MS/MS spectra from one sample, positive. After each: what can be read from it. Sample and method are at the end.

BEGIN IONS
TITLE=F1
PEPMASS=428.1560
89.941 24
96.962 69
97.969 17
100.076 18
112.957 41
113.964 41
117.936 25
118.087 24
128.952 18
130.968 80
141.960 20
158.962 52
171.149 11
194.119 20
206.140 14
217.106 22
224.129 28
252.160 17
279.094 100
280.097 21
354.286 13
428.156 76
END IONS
Tentative composition C19H26NO10+. A better scan would help confirm this. Much of the strong signal is not assigned to this ion.

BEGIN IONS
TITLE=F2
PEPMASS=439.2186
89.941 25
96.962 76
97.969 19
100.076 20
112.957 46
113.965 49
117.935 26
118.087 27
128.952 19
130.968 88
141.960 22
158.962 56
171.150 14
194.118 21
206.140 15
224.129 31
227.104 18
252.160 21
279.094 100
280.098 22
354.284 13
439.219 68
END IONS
Ion formula C20H31N4O7+; adduct and structure open. A better scan would help confirm this. Much of the strong signal is not assigned to this ion.

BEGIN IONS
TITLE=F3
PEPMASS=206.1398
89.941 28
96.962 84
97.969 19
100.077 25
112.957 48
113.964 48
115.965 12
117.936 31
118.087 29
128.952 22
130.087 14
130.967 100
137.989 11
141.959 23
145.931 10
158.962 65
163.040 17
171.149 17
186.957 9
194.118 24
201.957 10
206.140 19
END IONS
Small ions: 118.087 C5H12NO2+.

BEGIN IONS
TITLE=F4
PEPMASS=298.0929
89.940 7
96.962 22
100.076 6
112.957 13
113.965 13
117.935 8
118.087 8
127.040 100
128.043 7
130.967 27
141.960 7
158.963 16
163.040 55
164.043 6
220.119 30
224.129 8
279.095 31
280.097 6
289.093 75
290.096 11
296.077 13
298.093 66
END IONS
Ion formula C13H16NO7+; adduct and structure open. A better scan would help confirm this. Much of the strong signal is not assigned to this ion.

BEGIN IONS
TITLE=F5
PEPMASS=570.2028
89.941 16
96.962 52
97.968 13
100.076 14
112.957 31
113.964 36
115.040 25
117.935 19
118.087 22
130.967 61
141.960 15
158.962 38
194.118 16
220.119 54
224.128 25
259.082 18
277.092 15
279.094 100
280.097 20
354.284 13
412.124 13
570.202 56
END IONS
Tentative composition C22H36NO16+. A better scan would help confirm this.

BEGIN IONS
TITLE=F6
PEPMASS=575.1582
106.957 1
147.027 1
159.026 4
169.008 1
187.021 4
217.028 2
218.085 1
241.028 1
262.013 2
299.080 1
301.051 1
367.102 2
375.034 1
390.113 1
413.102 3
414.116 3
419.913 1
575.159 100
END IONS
C22H32NaO16+; most likely C22H32O16 as [M+Na]+. No structure assigned. Another ion of the same compound would help confirm this.
Peaks: 575.159 C22H32NaO16+ precursor | 299.080 C13H15O8+ | 187.021 C5H8NaO6+ | 147.027 C3H8NaO5+

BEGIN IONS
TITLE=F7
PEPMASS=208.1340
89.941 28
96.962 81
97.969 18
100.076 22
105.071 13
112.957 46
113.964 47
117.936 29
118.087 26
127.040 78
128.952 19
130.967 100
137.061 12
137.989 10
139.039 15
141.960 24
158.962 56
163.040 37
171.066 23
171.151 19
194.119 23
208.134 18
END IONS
Tentative composition C12H18NO2+. Much of the strong signal is not assigned to this ion.

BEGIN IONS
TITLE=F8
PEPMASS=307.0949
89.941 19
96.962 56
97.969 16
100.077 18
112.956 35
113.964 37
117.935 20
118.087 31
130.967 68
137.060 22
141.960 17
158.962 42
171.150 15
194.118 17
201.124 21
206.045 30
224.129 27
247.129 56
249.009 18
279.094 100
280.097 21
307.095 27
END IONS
Small ions: 118.087 C5H12NO2+, 100.077 C5H10NO+.
